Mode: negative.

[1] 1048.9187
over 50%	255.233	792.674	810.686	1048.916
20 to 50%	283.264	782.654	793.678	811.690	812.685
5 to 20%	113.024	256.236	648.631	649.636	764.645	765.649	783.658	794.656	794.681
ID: Ion formula probably C64H122NO9-. (p = 0.58). RT = 15.1 min.
Fragment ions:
  113.024 C5H5O3-
  255.233 C16H31O2-
  283.264 C18H35O2-
  648.631 C42H82NO3-
  764.645 C46H86NO7-
  782.654 C46H88NO8-
  792.674 C48H90NO7-
  794.656 C47H88NO8-
  810.686 C48H92NO8-
  1048.916 C64H122NO9- (precursor)

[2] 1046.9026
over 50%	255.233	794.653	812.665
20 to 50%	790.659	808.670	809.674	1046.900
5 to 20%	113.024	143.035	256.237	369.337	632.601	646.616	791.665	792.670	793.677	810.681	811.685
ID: Ion C64H120NO9-, likely [M-H-H2O]- of C64H123NO10; structure open. (p = 0.87). RT = 14.9 min.
Ranked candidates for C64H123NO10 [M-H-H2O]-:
  CCCCCCCCCCCCCC=CC(O)C(COC1OC(CO)C(O)C(O)C1OC(=O)CCCCCCCCCCCCCCC)NC(=O)C(O)CCCCCCCCCCCCCCCCCCCCCC, p=0.44
  CCCCCCCCCCCCC=CC(O)C(COC1OC(CO)C(O)C(O)C1OC(=O)CCCCCCCCCCCCCCCC)NC(=O)C(O)CCCCCCCCCCCCCCCCCCCCCC, p=0.10
  CCCCCCCCCCCC=CC(O)C(COC1OC(CO)C(O)C(O)C1OC(=O)CCCCCCCCCCCCCCC)NC(=O)C(O)CCCCCCCCCCCCCCCCCCCCCCCC, p=0.03
  something else, p=0.43
Fragment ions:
  113.024 C5H5O3-
  143.035 C6H7O4-
  255.233 C16H31O2-
  369.337 C23H45O3-
  632.601 C41H78NO3-
  646.616 C42H80NO3-
  790.659 C48H88NO7-
  792.670 C48H90NO7-
  794.653 C47H88NO8-
  808.670 C48H90NO8-
  810.681 C48H92NO8-
  812.665 C47H90NO9-
  1046.900 C64H120NO9- (precursor)

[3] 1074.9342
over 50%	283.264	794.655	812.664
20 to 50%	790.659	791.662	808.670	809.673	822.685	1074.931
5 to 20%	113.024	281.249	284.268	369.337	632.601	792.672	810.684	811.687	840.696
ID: Ion formula probably C66H124NO9-. (p = 0.58). RT = 15.1 min.
Ranked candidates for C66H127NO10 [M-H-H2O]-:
  CCCCCCCCCCCCCC=CC(O)C(COC1OC(CO)C(O)C(O)C1OC(=O)CCCCCCCCCCCCCCCCC)NC(=O)C(O)CCCCCCCCCCCCCCCCCCCCCC, p=0.29
  something else, p=0.71
Fragment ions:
  113.024 C5H5O3-
  281.249 C18H33O2-
  283.264 C18H35O2-
  369.337 C23H45O3-
  632.601 C41H78NO3-
  790.659 C48H88NO7-
  792.672 C48H90NO7-
  794.655 C47H88NO8-
  808.670 C48H90NO8-
  810.684 C48H92NO8-
  812.664 C47H90NO9-
  822.685 C49H92NO8-
  840.696 C49H94NO9-
  1074.931 C66H124NO9- (precursor)

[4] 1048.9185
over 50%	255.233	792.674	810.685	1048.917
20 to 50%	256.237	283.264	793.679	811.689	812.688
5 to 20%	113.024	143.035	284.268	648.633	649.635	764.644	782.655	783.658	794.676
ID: Ion formula probably C64H122NO9-. (p = 0.58). RT = 15.1 min.
Fragment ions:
  113.024 C5H5O3-
  143.035 C6H7O4-
  255.233 C16H31O2-
  283.264 C18H35O2-
  648.633 C42H82NO3-
  764.644 C46H86NO7-
  782.655 C46H88NO8-
  792.674 C48H90NO7-
  810.685 C48H92NO8-
  1048.917 C64H122NO9- (precursor)

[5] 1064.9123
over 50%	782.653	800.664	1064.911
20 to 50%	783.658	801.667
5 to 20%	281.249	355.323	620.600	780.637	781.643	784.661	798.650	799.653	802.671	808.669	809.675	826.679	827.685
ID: Ion formula probably C64H120NO10-. What was isolated is the M+2 isotope of that ion. (p = 0.51). RT = 14.9 min

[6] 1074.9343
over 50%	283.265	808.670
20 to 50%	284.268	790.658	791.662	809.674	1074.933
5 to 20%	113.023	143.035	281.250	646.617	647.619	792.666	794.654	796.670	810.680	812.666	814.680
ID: Ion formula probably C66H124NO9-. (p = 0.58). RT = 15.0 min.
Ranked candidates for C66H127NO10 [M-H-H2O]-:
  CCCCCCCCCCCCCC=CC(O)C(COC1OC(CO)C(O)C(O)C1OC(=O)CCCCCCCCCCCCCCCCC)NC(=O)C(O)CCCCCCCCCCCCCCCCCCCCCC, p=0.29
  something else, p=0.71
Fragment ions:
  113.023 C5H5O3-
  143.035 C6H7O4-
  281.250 C18H33O2-
  283.265 C18H35O2-
  646.617 C42H80NO3-
  790.658 C48H88NO7-
  794.654 C47H88NO8-
  796.670 C47H90NO8-
  808.670 C48H90NO8-
  812.666 C47H90NO9-
  814.680 C47H92NO9-
  1074.933 C66H124NO9- (precursor)

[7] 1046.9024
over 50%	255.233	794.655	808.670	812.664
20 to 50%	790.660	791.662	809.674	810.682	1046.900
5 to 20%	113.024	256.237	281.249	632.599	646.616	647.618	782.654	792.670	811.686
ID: Ion C64H120NO9-, likely [M-H-H2O]- of C64H123NO10; structure open. (p = 0.87). RT = 14.9 min.
Ranked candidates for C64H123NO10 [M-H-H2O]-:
  CCCCCCCCCCCCCC=CC(O)C(COC1OC(CO)C(O)C(O)C1OC(=O)CCCCCCCCCCCCCCC)NC(=O)C(O)CCCCCCCCCCCCCCCCCCCCCC, p=0.44
  CCCCCCCCCCCCC=CC(O)C(COC1OC(CO)C(O)C(O)C1OC(=O)CCCCCCCCCCCCCCCC)NC(=O)C(O)CCCCCCCCCCCCCCCCCCCCCC, p=0.10
  CCCCCCCCCCCC=CC(O)C(COC1OC(CO)C(O)C(O)C1OC(=O)CCCCCCCCCCCCCCC)NC(=O)C(O)CCCCCCCCCCCCCCCCCCCCCCCC, p=0.03
  something else, p=0.43
Fragment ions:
  113.024 C5H5O3-
  255.233 C16H31O2-
  281.249 C18H33O2-
  632.599 C41H78NO3-
  646.616 C42H80NO3-
  782.654 C46H88NO8-
  790.660 C48H88NO7-
  792.670 C48H90NO7-
  794.655 C47H88NO8-
  808.670 C48H90NO8-
  810.682 C48H92NO8-
  812.664 C47H90NO9-
  1046.900 C64H120NO9- (precursor)

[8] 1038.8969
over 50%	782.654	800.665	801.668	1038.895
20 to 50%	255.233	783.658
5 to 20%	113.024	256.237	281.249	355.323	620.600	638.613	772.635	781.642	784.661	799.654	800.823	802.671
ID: Ion formula probably C62H118NO10-. What was isolated is the M+2 isotope of that ion. (p = 0.71). RT = 14.9 min

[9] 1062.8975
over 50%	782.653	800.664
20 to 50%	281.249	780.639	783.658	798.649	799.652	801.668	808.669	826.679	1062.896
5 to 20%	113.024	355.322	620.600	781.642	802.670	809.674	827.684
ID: Ion C64H120NO10-, likely [M-H]- of C64H121NO10; structure open. (p = 0.85). RT = 14.9 min.
Ranked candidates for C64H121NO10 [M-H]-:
  CCCCCCC=CCCCCCCCCCC(=O)OC1C(OCC(NC(=O)C(O)CCCCCCCCCCCCCCCCCCCC)C(O)C=CCCCCCCCCCCCCC)OC(CO)C(O)C1O, p=0.30
  CCCCCCCCC=CCCCCCCCCCCCCC(O)C(=O)NC(COC1OC(CO)C(O)C(O)C1OC(=O)CCCCCCCCCCCCCCC)C(O)C=CCCCCCCCCCCCCC, p=0.09
  CCCCCCCCC=CCCCCCCCC(=O)OCCCCCCCCCCCCCCCCCCCCCCCCCC(=O)NC(COC1OC(CO)C(O)C(O)C1O)C(O)C=CCCCCCCCCC, p=0.03
  something else, p=0.58
Fragment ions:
  113.024 C5H5O3-
  281.249 C18H33O2-
  355.322 C22H43O3-
  620.600 C40H78NO3-
  780.639 C46H86NO8-
  782.653 C46H88NO8-
  798.649 C46H88NO9-
  800.664 C46H90NO9-
  808.669 C48H90NO8-
  826.679 C48H92NO9-
  1062.896 C64H120NO10- (precursor)

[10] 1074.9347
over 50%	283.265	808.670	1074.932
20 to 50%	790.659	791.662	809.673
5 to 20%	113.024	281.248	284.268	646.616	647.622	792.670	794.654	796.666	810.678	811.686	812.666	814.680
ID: Ion formula probably C66H124NO9-. (p = 0.58). RT = 15.1 min.
Ranked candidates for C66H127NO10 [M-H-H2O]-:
  CCCCCCCCCCCCCC=CC(O)C(COC1OC(CO)C(O)C(O)C1OC(=O)CCCCCCCCCCCCCCCCC)NC(=O)C(O)CCCCCCCCCCCCCCCCCCCCCC, p=0.29
  something else, p=0.71
Fragment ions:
  113.024 C5H5O3-
  281.248 C18H33O2-
  283.265 C18H35O2-
  646.616 C42H80NO3-
  790.659 C48H88NO7-
  792.670 C48H90NO7-
  794.654 C47H88NO8-
  796.666 C47H90NO8-
  808.670 C48H90NO8-
  812.666 C47H90NO9-
  814.680 C47H92NO9-
  1074.932 C66H124NO9- (precursor)

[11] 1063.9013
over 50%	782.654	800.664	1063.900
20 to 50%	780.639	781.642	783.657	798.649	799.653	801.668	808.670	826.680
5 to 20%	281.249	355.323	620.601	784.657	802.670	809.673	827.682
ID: [M-H]- of C64H121NO10; a weak lead is CCCCCCC=CCCCCCCCCCC(=O)OC1C(OCC(NC(=O)C(O)CCCCCCCCCCCCCCCCCCCCCC)C(O)C=CCCCCCCCCCCC)OC(CO)C(O)C1O or something close to it. What was isolated is the M+1 isotope of that ion. (p = 0.51). RT = 14.8 min

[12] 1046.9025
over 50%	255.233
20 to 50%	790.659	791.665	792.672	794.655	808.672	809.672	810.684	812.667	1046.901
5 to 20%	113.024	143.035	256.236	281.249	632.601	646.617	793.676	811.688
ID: Ion C64H120NO9-, likely [M-H-H2O]- of C64H123NO10; structure open. (p = 0.86). RT = 15.0 min.
Ranked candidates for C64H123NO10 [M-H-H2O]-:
  CCCCCCCCCCCCCC=CC(O)C(COC1OC(CO)C(O)C(O)C1OC(=O)CCCCCCCCCCCCCCC)NC(=O)C(O)CCCCCCCCCCCCCCCCCCCCCC, p=0.44
  CCCCCCCCCCCCC=CC(O)C(COC1OC(CO)C(O)C(O)C1OC(=O)CCCCCCCCCCCCCCCC)NC(=O)C(O)CCCCCCCCCCCCCCCCCCCCCC, p=0.10
  CCCCCCCCCCCC=CC(O)C(COC1OC(CO)C(O)C(O)C1OC(=O)CCCCCCCCCCCCCCC)NC(=O)C(O)CCCCCCCCCCCCCCCCCCCCCCCC, p=0.03
  something else, p=0.43
Fragment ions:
  113.024 C5H5O3-
  143.035 C6H7O4-
  255.233 C16H31O2-
  281.249 C18H33O2-
  632.601 C41H78NO3-
  646.617 C42H80NO3-
  790.659 C48H88NO7-
  792.672 C48H90NO7-
  794.655 C47H88NO8-
  808.672 C48H90NO8-
  810.684 C48H92NO8-
  812.667 C47H90NO9-
  1046.901 C64H120NO9- (precursor)

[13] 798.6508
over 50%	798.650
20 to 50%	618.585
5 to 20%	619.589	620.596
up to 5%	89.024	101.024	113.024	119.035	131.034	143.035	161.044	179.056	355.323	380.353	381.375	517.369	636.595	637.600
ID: Probably HexCer 40:1;O3, C46H89NO9, as [M-H]-. (p = 0.83). RT = 15.0 min.
Fragment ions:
  89.024 C3H5O3-
  101.024 C4H5O3-
  113.024 C5H5O3-
  119.035 C4H7O4-
  131.034 C5H7O4-
  143.035 C6H7O4-
  161.044 C6H9O5-
  179.056 C6H11O6-
  355.323 C22H43O3-
  380.353 C24H46NO2-
  381.375 C25H49O2-
  618.585 C40H76NO3- (C6H12O6 lost)
  620.596 C40H78NO3- (C6H10O6 lost)
  636.595 C40H78NO4- (C6H10O5 lost)
  798.650 C46H88NO9- (precursor)

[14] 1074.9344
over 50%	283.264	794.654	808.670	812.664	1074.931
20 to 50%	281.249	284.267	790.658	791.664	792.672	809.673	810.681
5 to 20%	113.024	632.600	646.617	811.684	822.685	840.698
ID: Ion formula probably C66H124NO9-. (p = 0.58). RT = 15.1 min.
Ranked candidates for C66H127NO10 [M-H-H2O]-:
  CCCCCCCCCCCCCC=CC(O)C(COC1OC(CO)C(O)C(O)C1OC(=O)CCCCCCCCCCCCCCCCC)NC(=O)C(O)CCCCCCCCCCCCCCCCCCCCCC, p=0.29
  something else, p=0.71
Fragment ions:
  113.024 C5H5O3-
  281.249 C18H33O2-
  283.264 C18H35O2-
  632.600 C41H78NO3-
  646.617 C42H80NO3-
  790.658 C48H88NO7-
  792.672 C48H90NO7-
  794.654 C47H88NO8-
  808.670 C48H90NO8-
  810.681 C48H92NO8-
  812.664 C47H90NO9-
  822.685 C49H92NO8-
  840.698 C49H94NO9-
  1074.931 C66H124NO9- (precursor)

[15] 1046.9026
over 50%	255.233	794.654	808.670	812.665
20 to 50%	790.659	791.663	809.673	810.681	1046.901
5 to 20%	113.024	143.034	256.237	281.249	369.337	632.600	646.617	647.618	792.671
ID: Ion C64H120NO9-, likely [M-H-H2O]- of C64H123NO10; structure open. (p = 0.87). RT = 14.9 min.
Ranked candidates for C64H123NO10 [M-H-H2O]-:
  CCCCCCCCCCCCCC=CC(O)C(COC1OC(CO)C(O)C(O)C1OC(=O)CCCCCCCCCCCCCCC)NC(=O)C(O)CCCCCCCCCCCCCCCCCCCCCC, p=0.44
  CCCCCCCCCCCCC=CC(O)C(COC1OC(CO)C(O)C(O)C1OC(=O)CCCCCCCCCCCCCCCC)NC(=O)C(O)CCCCCCCCCCCCCCCCCCCCCC, p=0.10
  CCCCCCCCCCCC=CC(O)C(COC1OC(CO)C(O)C(O)C1OC(=O)CCCCCCCCCCCCCCC)NC(=O)C(O)CCCCCCCCCCCCCCCCCCCCCCCC, p=0.03
  something else, p=0.43
Fragment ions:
  113.024 C5H5O3-
  143.034 C6H7O4-
  255.233 C16H31O2-
  281.249 C18H33O2-
  369.337 C23H45O3-
  632.600 C41H78NO3-
  646.617 C42H80NO3-
  790.659 C48H88NO7-
  792.671 C48H90NO7-
  794.654 C47H88NO8-
  808.670 C48H90NO8-
  810.681 C48H92NO8-
  812.665 C47H90NO9-
  1046.901 C64H120NO9- (precursor)

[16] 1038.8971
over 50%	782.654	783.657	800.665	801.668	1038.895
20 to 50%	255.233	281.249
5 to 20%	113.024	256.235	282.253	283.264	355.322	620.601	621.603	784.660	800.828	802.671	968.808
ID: Ion formula probably C62H118NO10-. What was isolated is the M+2 isotope of that ion. (p = 0.73). RT = 14.9 min

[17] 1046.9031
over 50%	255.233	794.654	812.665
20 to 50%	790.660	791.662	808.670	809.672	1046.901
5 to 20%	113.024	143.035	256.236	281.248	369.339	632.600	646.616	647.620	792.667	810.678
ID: Ion C64H120NO9-, likely [M-H-H2O]- of C64H123NO10; structure open. (p = 0.87). RT = 14.8 min.
Ranked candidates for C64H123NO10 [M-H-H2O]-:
  CCCCCCCCCCCCCC=CC(O)C(COC1OC(CO)C(O)C(O)C1OC(=O)CCCCCCCCCCCCCCC)NC(=O)C(O)CCCCCCCCCCCCCCCCCCCCCC, p=0.44
  CCCCCCCCCCCCC=CC(O)C(COC1OC(CO)C(O)C(O)C1OC(=O)CCCCCCCCCCCCCCCC)NC(=O)C(O)CCCCCCCCCCCCCCCCCCCCCC, p=0.10
  CCCCCCCCCCCC=CC(O)C(COC1OC(CO)C(O)C(O)C1OC(=O)CCCCCCCCCCCCCCC)NC(=O)C(O)CCCCCCCCCCCCCCCCCCCCCCCC, p=0.03
  something else, p=0.43
Fragment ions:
  113.024 C5H5O3-
  143.035 C6H7O4-
  255.233 C16H31O2-
  281.248 C18H33O2-
  369.339 C23H45O3-
  632.600 C41H78NO3-
  646.616 C42H80NO3-
  790.660 C48H88NO7-
  794.654 C47H88NO8-
  808.670 C48H90NO8-
  812.665 C47H90NO9-
  1046.901 C64H120NO9- (precursor)

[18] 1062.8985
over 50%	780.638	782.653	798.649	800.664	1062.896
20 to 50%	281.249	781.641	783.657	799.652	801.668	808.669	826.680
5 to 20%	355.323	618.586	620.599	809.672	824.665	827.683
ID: Ion C64H120NO10-, likely [M-H]- of C64H121NO10; structure open. Likely class: Sphingolipids. (p = 0.86). RT = 14.8 min.
Ranked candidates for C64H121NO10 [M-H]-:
  CCCCCCC=CCCCCCCCCCC(=O)OC1C(OCC(NC(=O)C(O)CCCCCCCCCCCCCCCCCCCC)C(O)C=CCCCCCCCCCCCCC)OC(CO)C(O)C1O, p=0.30
  CCCCCCCCC=CCCCCCCCCCCCCC(O)C(=O)NC(COC1OC(CO)C(O)C(O)C1OC(=O)CCCCCCCCCCCCCCC)C(O)C=CCCCCCCCCCCCCC, p=0.09
  CCCCCCCCC=CCCCCCCCC(=O)OCCCCCCCCCCCCCCCCCCCCCCCCCC(=O)NC(COC1OC(CO)C(O)C(O)C1O)C(O)C=CCCCCCCCCC, p=0.03
  something else, p=0.58
Fragment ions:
  281.249 C18H33O2-
  355.323 C22H43O3-
  618.586 C40H76NO3-
  620.599 C40H78NO3-
  780.638 C46H86NO8-
  782.653 C46H88NO8-
  798.649 C46H88NO9-
  800.664 C46H90NO9-
  808.669 C48H90NO8-
  824.665 C48H90NO9-
  826.680 C48H92NO9-
  1062.896 C64H120NO10- (precursor)

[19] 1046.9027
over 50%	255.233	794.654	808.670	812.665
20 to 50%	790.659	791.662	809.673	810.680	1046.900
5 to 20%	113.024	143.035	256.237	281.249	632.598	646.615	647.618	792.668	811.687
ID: Ion C64H120NO9-, likely [M-H-H2O]- of C64H123NO10; structure open. (p = 0.87). RT = 14.9 min.
Ranked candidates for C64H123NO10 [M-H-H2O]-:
  CCCCCCCCCCCCCC=CC(O)C(COC1OC(CO)C(O)C(O)C1OC(=O)CCCCCCCCCCCCCCC)NC(=O)C(O)CCCCCCCCCCCCCCCCCCCCCC, p=0.44
  CCCCCCCCCCCCC=CC(O)C(COC1OC(CO)C(O)C(O)C1OC(=O)CCCCCCCCCCCCCCCC)NC(=O)C(O)CCCCCCCCCCCCCCCCCCCCCC, p=0.10
  CCCCCCCCCCCC=CC(O)C(COC1OC(CO)C(O)C(O)C1OC(=O)CCCCCCCCCCCCCCC)NC(=O)C(O)CCCCCCCCCCCCCCCCCCCCCCCC, p=0.03
  something else, p=0.43
Fragment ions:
  113.024 C5H5O3-
  143.035 C6H7O4-
  255.233 C16H31O2-
  281.249 C18H33O2-
  632.598 C41H78NO3-
  646.615 C42H80NO3-
  790.659 C48H88NO7-
  792.668 C48H90NO7-
  794.654 C47H88NO8-
  808.670 C48H90NO8-
  810.680 C48H92NO8-
  812.665 C47H90NO9-
  1046.900 C64H120NO9- (precursor)

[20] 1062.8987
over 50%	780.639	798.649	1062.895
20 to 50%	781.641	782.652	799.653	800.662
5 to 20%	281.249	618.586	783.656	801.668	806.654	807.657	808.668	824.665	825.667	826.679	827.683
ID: Ion C64H120NO10-, likely [M-H]- of C64H121NO10; structure open. Likely class: Sphingolipids. (p = 0.88). RT = 14.8 min.
Ranked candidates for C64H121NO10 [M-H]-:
  CCCCCCC=CCCCCCCCCCC(=O)OC1C(OCC(NC(=O)C(O)CCCCCCCCCCCCCCCCCCCC)C(O)C=CCCCCCCCCCCCCC)OC(CO)C(O)C1O, p=0.30
  CCCCCCCCC=CCCCCCCCCCCCCC(O)C(=O)NC(COC1OC(CO)C(O)C(O)C1OC(=O)CCCCCCCCCCCCCCC)C(O)C=CCCCCCCCCCCCCC, p=0.09
  CCCCCCCCC=CCCCCCCCC(=O)OCCCCCCCCCCCCCCCCCCCCCCCCCC(=O)NC(COC1OC(CO)C(O)C(O)C1O)C(O)C=CCCCCCCCCC, p=0.03
  something else, p=0.58
Fragment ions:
  281.249 C18H33O2-
  618.586 C40H76NO3-
  780.639 C46H86NO8-
  782.652 C46H88NO8-
  798.649 C46H88NO9-
  800.662 C46H90NO9-
  806.654 C48H88NO8-
  808.668 C48H90NO8-
  824.665 C48H90NO9-
  826.679 C48H92NO9-
  1062.895 C64H120NO10- (precursor)

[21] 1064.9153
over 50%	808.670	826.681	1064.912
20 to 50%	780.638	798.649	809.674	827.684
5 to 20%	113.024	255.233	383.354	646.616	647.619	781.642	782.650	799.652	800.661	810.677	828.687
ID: Ion formula probably C64H122NO10-. This ion alone may not settle the call. (p = 0.75). RT = 14.9 min.
Fragment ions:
  113.024 C5H5O3-
  255.233 C16H31O2-
  383.354 C24H47O3-
  646.616 C42H80NO3-
  780.638 C46H86NO8-
  782.650 C46H88NO8-
  798.649 C46H88NO9-
  800.661 C46H90NO9-
  808.670 C48H90NO8-
  826.681 C48H92NO9-
  1064.912 C64H122NO10- (precursor)

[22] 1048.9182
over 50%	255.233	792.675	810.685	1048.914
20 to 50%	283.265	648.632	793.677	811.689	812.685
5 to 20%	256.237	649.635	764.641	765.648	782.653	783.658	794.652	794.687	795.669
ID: Ion formula probably C64H122NO9-. (p = 0.58). RT = 15.1 min.
Fragment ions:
  255.233 C16H31O2-
  283.265 C18H35O2-
  648.632 C42H82NO3-
  764.641 C46H86NO7-
  782.653 C46H88NO8-
  792.675 C48H90NO7-
  794.652 C47H88NO8-
  794.687 C48H92NO7-
  795.669 C48H91O8-
  810.685 C48H92NO8-
  1048.914 C64H122NO9- (precursor)

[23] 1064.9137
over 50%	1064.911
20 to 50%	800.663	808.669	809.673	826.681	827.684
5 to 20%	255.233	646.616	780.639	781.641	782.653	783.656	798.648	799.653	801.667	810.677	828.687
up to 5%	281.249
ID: Ion formula probably C64H122NO10-. This ion alone may not settle the call. (p = 0.77). RT = 14.9 min.
Fragment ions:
  255.233 C16H31O2-
  281.249 C18H33O2-
  646.616 C42H80NO3-
  780.639 C46H86NO8-
  782.653 C46H88NO8-
  798.648 C46H88NO9-
  800.663 C46H90NO9-
  808.669 C48H90NO8-
  826.681 C48H92NO9-
  1064.911 C64H122NO10- (precursor)

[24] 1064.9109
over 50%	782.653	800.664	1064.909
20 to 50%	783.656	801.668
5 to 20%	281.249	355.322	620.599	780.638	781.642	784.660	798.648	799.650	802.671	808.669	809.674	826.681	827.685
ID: Ion formula probably C64H120NO10-. What was isolated is the M+2 isotope of that ion. (p = 0.57). RT = 14.8 min

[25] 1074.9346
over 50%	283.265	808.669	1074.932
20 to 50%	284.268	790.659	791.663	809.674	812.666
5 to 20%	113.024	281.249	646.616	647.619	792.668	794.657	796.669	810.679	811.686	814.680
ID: Ion formula probably C66H124NO9-. (p = 0.58). RT = 15.1 min.
Ranked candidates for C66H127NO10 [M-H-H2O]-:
  CCCCCCCCCCCCCC=CC(O)C(COC1OC(CO)C(O)C(O)C1OC(=O)CCCCCCCCCCCCCCCCC)NC(=O)C(O)CCCCCCCCCCCCCCCCCCCCCC, p=0.29
  something else, p=0.71
Fragment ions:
  113.024 C5H5O3-
  281.249 C18H33O2-
  283.265 C18H35O2-
  646.616 C42H80NO3-
  790.659 C48H88NO7-
  792.668 C48H90NO7-
  794.657 C47H88NO8-
  796.669 C47H90NO8-
  808.669 C48H90NO8-
  812.666 C47H90NO9-
  814.680 C47H92NO9-
  1074.932 C66H124NO9- (precursor)
